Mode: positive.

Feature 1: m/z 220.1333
85.9069 | 212
91.0548 | 218 C7H7+ loss of C6H11NO2
105.0701 | 190 C8H9+ loss of C5H9NO2
119.0859 | 213 C9H11+ loss of C4H7NO2
126.0544 | 158 C6H8NO2+ loss of C7H10
147.0552 | 235
147.0677 | 229 C9H9NO+•
150.0917 | 309 C9H12NO+ loss of C4H6O
159.0800 | 196 C11H11O+ loss of C2H7NO
160.0754 | 201 C10H10NO+ loss of C3H8O
163.0628 | 165 C9H9NO2+•
164.1078 | 222 C10H14NO+ loss of C3H4O
174.0918 | 479 C11H12NO+ loss of C2H6O
174.1282 | 364 C12H16N+ loss of CH2O2
178.0868 | 1008 C10H12NO2+ loss of C3H6
192.0276 | 199
192.1025 | 367 C11H14NO2+ loss of C2H4
202.0854 | 1082
202.1234 | 612 C13H16NO+ loss of H2O
202.1598 | 300
203.0809 | 183
220.1335 | 10000 C13H18NO2+ (precursor)
Interpretation: Ion formula C13H18NO2+; adduct and structure open. It comes off at 1.9 min.

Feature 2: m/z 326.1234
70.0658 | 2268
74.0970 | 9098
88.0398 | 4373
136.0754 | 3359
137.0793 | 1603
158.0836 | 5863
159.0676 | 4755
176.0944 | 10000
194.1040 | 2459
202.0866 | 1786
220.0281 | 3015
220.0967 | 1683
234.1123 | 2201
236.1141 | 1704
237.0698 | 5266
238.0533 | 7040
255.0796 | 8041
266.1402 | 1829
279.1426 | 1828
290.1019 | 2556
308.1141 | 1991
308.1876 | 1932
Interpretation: Ion formula C15H20NO7+; adduct and structure open. This scan alone may not settle the call. It comes off at 1.9 min.

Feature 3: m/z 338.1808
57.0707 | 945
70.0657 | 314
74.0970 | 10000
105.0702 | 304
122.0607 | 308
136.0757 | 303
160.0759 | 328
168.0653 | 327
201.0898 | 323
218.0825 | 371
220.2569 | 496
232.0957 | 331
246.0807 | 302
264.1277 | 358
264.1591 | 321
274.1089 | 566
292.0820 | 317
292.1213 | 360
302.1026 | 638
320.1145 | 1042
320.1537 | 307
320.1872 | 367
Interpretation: Ranked ion formulas (unconfirmed): C14H28NO8+ 0.25. Small ions: 74.0970 C4H12N+. It comes off at 1.9 min.

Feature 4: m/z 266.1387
60.0564 | 374
119.0860 | 326 C9H11+ loss of C5H9NO4
174.0916 | 414 C11H12NO+ loss of C3H8O3
176.1081 | 385 C11H14NO+ loss of C3H6O3
178.0863 | 367 C10H12NO2+ loss of C4H8O2
192.1009 | 1075
202.0865 | 390 C12H12NO2+ loss of C2H8O2
202.1231 | 516 C13H16NO+ loss of CH2O2 + H2O
204.1018 | 355 C12H14NO2+ loss of C2H6O2
206.0824 | 543 C11H12NO3+ loss of C3H8O
206.1187 | 462 C12H16NO2+ loss of C2H4O2
220.0976 | 833 C12H14NO3+ loss of C2H6O
220.1345 | 894 C13H18NO2+ loss of CH2O2
220.1529 | 607
230.0990 | 1466
234.0766 | 398
234.1105 | 1082
248.0600 | 367
248.0902 | 449
248.1272 | 806
248.1526 | 1284
266.1398 | 10000 C14H20NO4+ (precursor)
Interpretation: Ion formula C14H20NO4+; adduct and structure open. It comes off at 2.0 min.

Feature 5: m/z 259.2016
74.0972 | 3513 C4H12N+ loss of C9H15NO3
83.0863 | 703 C6H11+ loss of C7H16N2O3
88.0764 | 2006 C4H10NO+ loss of C9H17NO2
99.0447 | 759 C5H7O2+ loss of C8H20N2O
100.1125 | 10000 C6H14N+ loss of C7H13NO3
111.0442 | 2065 C6H7O2+ loss of C7H20N2O
113.0604 | 651 C6H9O2+ loss of C7H18N2O
117.1388 | 1112 C6H17N2+ loss of C7H10O3
123.0920 | 1173 C7H11N2+ loss of C6H16O3
153.0540 | 674
157.1006 | 810
171.0808 | 713
172.0758 | 694
185.0948 | 1642
200.0706 | 999
209.1643 | 1659
213.0917 | 743
217.1183 | 4155
219.0054 | 1498
227.1748 | 1190
231.1123 | 1246
259.2053 | 4253 C13H27N2O3+ (precursor)
Interpretation: Best ion formula, uncertain: C13H27N2O3+. It comes off at 2.0 min.

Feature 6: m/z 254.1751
93.0703 | 424 C7H9+ loss of C7H15NO3
100.0762 | 700 C5H10NO+ loss of C9H14O2
148.0749 | 426
154.1232 | 489 C9H16NO+ loss of C5H8O2
166.0864 | 593 C9H12NO2+ loss of C5H12O
180.1380 | 733 C11H18NO+ loss of C3H6O2
192.1018 | 544 C11H14NO2+ loss of C3H10O
194.0816 | 790
194.1182 | 609 C11H16NO2+ loss of C3H8O
194.1546 | 399 C12H20NO+ loss of C2H4O2
204.1014 | 478
208.0965 | 619
208.1330 | 443 C12H18NO2+ loss of C2H6O
218.1176 | 755
222.0403 | 443
222.0752 | 531
226.1066 | 435
236.0559 | 402
236.0922 | 1152
236.1278 | 1080
236.1645 | 989 C14H22NO2+ loss of H2O
254.1755 | 10000 C14H24NO3+ (precursor)
Interpretation: Ion C14H24NO3+, likely [M+H]+ of C14H23NO3; structure open. It comes off at 2.0 min.

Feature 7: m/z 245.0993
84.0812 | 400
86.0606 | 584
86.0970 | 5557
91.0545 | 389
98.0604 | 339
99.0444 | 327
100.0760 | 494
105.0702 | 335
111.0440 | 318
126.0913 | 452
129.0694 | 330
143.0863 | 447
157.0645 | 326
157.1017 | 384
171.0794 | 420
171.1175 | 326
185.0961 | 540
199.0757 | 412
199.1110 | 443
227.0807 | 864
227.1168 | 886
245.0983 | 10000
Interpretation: Small ions: 171.1175 C13H15+, 157.1017 C12H13+, 143.0863 C11H11+, 126.0913 C7H12NO+, 105.0702 C8H9+, 100.0760 C5H10NO+, 98.0604 C5H8NO+, 91.0545 C7H7+. It comes off at 2.1 min.

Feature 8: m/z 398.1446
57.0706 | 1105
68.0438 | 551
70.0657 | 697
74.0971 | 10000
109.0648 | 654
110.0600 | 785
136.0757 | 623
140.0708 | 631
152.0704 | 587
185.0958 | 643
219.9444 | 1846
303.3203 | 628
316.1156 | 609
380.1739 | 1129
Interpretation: Ranked ion formulas (unconfirmed): C18H24NO9+ 0.51. Assuming C18H24NO9+: fragment formulas: 185.0958 C13H13O+, 152.0704 C8H10NO2+, 109.0648 C7H9O+, 57.0706 C4H9+. It comes off at 2.1 min.

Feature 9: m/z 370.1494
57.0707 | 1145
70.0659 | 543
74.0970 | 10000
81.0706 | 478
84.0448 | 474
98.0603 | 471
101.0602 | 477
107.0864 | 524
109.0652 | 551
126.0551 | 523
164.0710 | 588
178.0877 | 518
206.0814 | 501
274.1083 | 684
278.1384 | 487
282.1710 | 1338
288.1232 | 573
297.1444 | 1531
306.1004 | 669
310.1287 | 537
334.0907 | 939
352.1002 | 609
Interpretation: Ranked ion formulas (unconfirmed): C17H24NO8+ 0.38. Small ions: 126.0551 C6H8NO2+, 109.0652 C7H9O+, 74.0970 C4H12N+. It comes off at 2.2 min.

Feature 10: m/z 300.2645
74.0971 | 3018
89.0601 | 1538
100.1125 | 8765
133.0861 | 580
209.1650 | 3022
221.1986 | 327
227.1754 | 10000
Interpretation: Ranked ion formulas (unconfirmed): C16H34N3O2+ 0.60. Top candidate: [M+H]+ of C16H33N3O2. Assuming C16H34N3O2+: fragments: 227.1754 C12H23N2O2+, 100.1125 C6H14N+, 74.0971 C4H12N+. It comes off at 2.2 min.

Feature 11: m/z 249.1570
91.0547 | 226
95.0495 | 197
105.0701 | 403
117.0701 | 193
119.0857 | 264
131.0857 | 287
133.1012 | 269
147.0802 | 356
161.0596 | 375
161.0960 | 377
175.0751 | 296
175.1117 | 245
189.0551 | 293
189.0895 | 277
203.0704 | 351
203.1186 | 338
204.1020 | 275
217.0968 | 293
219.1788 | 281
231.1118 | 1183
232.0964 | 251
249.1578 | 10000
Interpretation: Best ion formula, uncertain: C12H22N2NaO2+. This ion alone may not settle the call. It comes off at 2.2 min.

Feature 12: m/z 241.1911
58.0658 | 2218 C3H8N+ loss of C10H17NO2
84.0813 | 1015 C5H10N+ loss of C8H15NO2
85.0892 | 1129
93.0704 | 1610 C7H9+ loss of C6H16N2O2
95.0860 | 1226 C7H11+ loss of C6H14N2O2
107.0859 | 1323 C8H11+ loss of C5H14N2O2
108.0446 | 1548 C6H6NO+ loss of C7H19NO
124.0760 | 1290 C7H10NO+ loss of C6H15NO
133.1014 | 1027 C10H13+ loss of C3H12N2O2
138.0908 | 672 C8H12NO+ loss of C5H13NO
150.0551 | 1076
161.0959 | 845
164.0706 | 1282
166.0862 | 660
167.0824 | 1074
182.0813 | 3662
192.0662 | 1464
196.0966 | 1186
196.1698 | 1210 C12H22NO+ loss of CH3NO
209.0923 | 2629
224.0920 | 843
241.1908 | 10000 C13H25N2O2+ (precursor)
Interpretation: Best ion formula, uncertain: C13H25N2O2+. This ion alone may not settle the call. It comes off at 2.3 min.

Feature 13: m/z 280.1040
85.0287 | 679 C4H5O2+ loss of C7H9N5O2
113.0237 | 1138 C5H5O3+ loss of C6H9N5O
136.0619 | 3298 C5H6N5+ loss of C6H8O4
160.0618 | 319
188.0566 | 10000 C8H6N5O+ loss of C3H8O3
202.0872 | 484
206.0663 | 1364
216.1030 | 306
220.0822 | 3076
230.0813 | 389
234.1135 | 367
248.0746 | 635
262.0717 | 393
262.1080 | 820
262.1437 | 596
280.1057 | 3376 C11H14N5O4+ (precursor)
Interpretation: Ion C11H14N5O4+, likely [M+H]+ of C11H13N5O4; structure open. This scan alone may not settle the call. It comes off at 2.4 min.

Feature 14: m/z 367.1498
69.0341 | 7815 C4H5O+
74.0971 | 2072 C4H12N+
83.0496 | 3419 C5H7O+
87.0445 | 10000 C4H7O2+
89.0601 | 6348 C4H9O2+
99.0445 | 2750 C5H7O2+
111.0441 | 4850 C6H7O2+
133.0858 | 2095 C6H13O3+
159.0806 | 1719 C11H11O+
185.0962 | 1731 C13H13O+ loss of C4H10N2O6
201.0911 | 2036 C13H13O2+ loss of C4H10N2O5
213.0914 | 1721 C14H13O2+ loss of C3H10N2O5
215.0698 | 2053
215.1062 | 1686
275.0957 | 1770
303.0887 | 1809
303.1284 | 1763
307.1272 | 2047
321.1394 | 1993
349.0976 | 1750
349.1385 | 3493
367.1466 | 4005 C17H23N2O7+ (precursor)
Interpretation: Best ion formula, uncertain: C17H23N2O7+. It comes off at 2.5 min.

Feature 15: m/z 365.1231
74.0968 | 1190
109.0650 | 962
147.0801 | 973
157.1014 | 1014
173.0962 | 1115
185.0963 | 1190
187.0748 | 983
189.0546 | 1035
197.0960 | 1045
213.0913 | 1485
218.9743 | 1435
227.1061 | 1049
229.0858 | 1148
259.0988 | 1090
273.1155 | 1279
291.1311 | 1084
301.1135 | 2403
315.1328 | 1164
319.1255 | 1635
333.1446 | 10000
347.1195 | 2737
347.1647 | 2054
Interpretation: Ion C18H21O8+, likely [M+H]+ of C18H20O8; structure open. Some main peaks are unassigned, so the spectrum may be mixed. It comes off at 2.5 min.

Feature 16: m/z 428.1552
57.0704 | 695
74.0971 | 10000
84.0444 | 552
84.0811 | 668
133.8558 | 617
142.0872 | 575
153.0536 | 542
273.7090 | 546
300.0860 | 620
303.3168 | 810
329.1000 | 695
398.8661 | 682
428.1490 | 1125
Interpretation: Small ions: 84.0811 C5H10N+, 84.0444 C4H6NO+, 74.0971 C4H12N+, 57.0704 C4H9+. It comes off at 2.5 min.

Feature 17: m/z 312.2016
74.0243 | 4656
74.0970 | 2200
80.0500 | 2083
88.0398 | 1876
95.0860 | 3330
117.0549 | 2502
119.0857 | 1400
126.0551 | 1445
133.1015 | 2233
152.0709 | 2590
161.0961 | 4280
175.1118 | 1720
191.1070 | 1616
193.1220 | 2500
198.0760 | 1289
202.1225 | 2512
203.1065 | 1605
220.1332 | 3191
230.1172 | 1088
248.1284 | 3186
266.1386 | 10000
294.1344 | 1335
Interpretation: Small ions: 95.0860 C7H11+, 88.0398 C3H6NO2+, 80.0500 C5H6N+, 74.0970 C4H12N+, 74.0243 C2H4NO2+. It comes off at 2.5 min.

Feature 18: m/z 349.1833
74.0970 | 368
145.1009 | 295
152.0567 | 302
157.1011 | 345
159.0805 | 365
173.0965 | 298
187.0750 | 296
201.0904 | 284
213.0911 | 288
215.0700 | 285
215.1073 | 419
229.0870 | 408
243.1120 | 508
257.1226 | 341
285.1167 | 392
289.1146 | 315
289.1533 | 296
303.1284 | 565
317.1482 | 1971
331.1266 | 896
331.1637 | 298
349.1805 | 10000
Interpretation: Small ions: 159.0805 C11H11O+, 157.1011 C12H13+, 74.0970 C4H12N+. It comes off at 2.6 min.

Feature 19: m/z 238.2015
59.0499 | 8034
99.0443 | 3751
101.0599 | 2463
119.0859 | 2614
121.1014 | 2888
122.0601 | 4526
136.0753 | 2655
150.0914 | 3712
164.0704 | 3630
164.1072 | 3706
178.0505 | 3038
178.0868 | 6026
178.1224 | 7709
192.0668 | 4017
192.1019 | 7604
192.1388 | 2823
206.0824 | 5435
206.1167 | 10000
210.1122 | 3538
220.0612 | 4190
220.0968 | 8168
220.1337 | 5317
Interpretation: No annotation. It comes off at 2.6 min.

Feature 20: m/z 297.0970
89.0602 | 7051 C4H9O2+
109.0653 | 5789 C7H9O+ loss of C7H8O6
135.0808 | 6467 C9H11O+ loss of C5H6O6
147.0807 | 5771 C10H11O+ loss of C4H6O6
149.0599 | 6716 C9H9O2+ loss of C5H8O5
149.0966 | 5082 C10H13O+ loss of C4H4O6
159.0805 | 6620 C11H11O+ loss of C3H6O6
161.0964 | 7301 C11H13O+ loss of C3H4O6
163.0745 | 7610
177.0546 | 5223 C10H9O3+ loss of C4H8O4
177.0914 | 6746 C11H13O2+ loss of C3H4O5
189.0916 | 5934 C12H13O2+ loss of C2H4O5
191.0701 | 10000 C11H11O3+ loss of C3H6O4
191.1073 | 6422 C12H15O2+ loss of C2H2O5
205.0848 | 7714
219.0661 | 6672 C12H11O4+ loss of C2H6O3
219.1062 | 8176
233.0555 | 5685
233.0817 | 6642 C13H13O4+ loss of CH2O2 + H2O
265.1225 | 6709
279.1340 | 7908
297.0977 | 7386 C14H17O7+ (precursor)
Interpretation: Ion C14H17O7+, likely [M+H]+ of C14H16O7; structure open. This scan alone may not settle the call. It comes off at 2.6 min.

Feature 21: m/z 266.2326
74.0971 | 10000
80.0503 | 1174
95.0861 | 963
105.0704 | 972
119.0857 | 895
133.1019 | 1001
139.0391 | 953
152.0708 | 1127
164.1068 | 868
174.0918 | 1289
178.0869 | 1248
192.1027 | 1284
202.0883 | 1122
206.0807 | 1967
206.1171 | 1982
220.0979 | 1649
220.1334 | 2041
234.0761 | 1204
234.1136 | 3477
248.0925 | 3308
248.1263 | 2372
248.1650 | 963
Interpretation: Small ions: 74.0971 C4H12N+. It comes off at 2.6 min.

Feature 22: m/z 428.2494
57.0705 | 943 C4H9+
69.0340 | 1578 C4H5O+
73.0289 | 632 C3H5O2+
74.0970 | 10000
83.0496 | 790 C5H7O+
85.0289 | 350
87.0446 | 1848 C4H7O2+
89.0602 | 4050 C4H9O2+
95.0498 | 696 C6H7O+
98.0599 | 378
99.0444 | 2040 C5H7O2+
101.0600 | 416 C5H9O2+
109.0648 | 468 C7H9O+
111.0441 | 1349 C6H7O2+
125.0602 | 577 C7H9O2+
129.0551 | 640 C6H9O3+
133.0861 | 1735 C6H13O3+
149.0596 | 350
155.0701 | 1121 C8H11O3+
177.1120 | 387
224.0511 | 388
303.3203 | 432
Interpretation: Best ion formula, uncertain: C18H38NO10+. This ion alone may not settle the call. It comes off at 2.7 min.

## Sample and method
Source given for the study: environmental samples
Mass spectrometer: Q Exactive HF
Preparation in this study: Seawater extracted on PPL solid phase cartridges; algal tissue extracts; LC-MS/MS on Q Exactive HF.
Sample: setting: kelp forest site 1; material: seawater dissolved organic matter; water position: Mid_water; extract: PPL solid phase extraction
Title: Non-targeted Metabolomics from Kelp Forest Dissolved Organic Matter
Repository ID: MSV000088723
